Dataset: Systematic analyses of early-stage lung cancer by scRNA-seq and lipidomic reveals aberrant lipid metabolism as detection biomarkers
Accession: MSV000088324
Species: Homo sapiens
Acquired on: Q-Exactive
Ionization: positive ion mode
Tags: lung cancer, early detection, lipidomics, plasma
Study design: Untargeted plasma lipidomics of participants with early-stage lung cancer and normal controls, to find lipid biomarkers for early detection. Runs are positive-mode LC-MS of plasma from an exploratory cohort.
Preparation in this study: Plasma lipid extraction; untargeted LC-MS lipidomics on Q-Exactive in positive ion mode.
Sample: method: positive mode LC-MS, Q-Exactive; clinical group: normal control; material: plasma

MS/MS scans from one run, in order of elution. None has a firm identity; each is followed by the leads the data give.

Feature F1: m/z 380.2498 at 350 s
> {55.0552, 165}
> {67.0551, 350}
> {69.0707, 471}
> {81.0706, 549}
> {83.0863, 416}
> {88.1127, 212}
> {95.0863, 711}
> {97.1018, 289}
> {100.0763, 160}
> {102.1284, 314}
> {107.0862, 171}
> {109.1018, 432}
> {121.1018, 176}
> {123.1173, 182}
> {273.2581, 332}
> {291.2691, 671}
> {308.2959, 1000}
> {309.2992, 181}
By mass alone: 109.1018 C8H13+, 107.0862 C8H11+, 102.1284 C6H16N+, 97.1018 C7H13+, 95.0863 C7H11+, 88.1127 C5H14N+, 83.0863 C6H11+, 81.0706 C6H9+, 69.0707 C5H9+, 67.0551 C5H7+, 55.0552 C4H7+.

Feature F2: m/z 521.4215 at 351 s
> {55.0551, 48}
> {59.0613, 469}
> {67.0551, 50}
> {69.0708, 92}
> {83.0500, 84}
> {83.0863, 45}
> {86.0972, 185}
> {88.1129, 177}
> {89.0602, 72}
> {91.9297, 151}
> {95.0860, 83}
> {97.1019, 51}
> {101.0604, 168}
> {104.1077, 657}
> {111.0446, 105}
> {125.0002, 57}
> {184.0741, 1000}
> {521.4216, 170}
By mass alone: 104.1077 C5H14NO+, 97.1019 C7H13+, 89.0602 C4H9O2+, 88.1129 C5H14N+, 86.0972 C5H12N+, 69.0708 C5H9+, 59.0613 C2H7N2+.

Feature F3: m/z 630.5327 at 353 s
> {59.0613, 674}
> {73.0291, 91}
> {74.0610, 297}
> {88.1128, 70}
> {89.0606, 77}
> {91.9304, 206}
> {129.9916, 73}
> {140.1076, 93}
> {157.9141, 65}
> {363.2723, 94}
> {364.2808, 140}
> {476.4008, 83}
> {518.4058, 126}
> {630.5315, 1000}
By mass alone: 89.0606 C4H9O2+, 88.1128 C5H14N+, 74.0610 C3H8NO+, 73.0291 C3H5O2+, 59.0613 C2H7N2+.
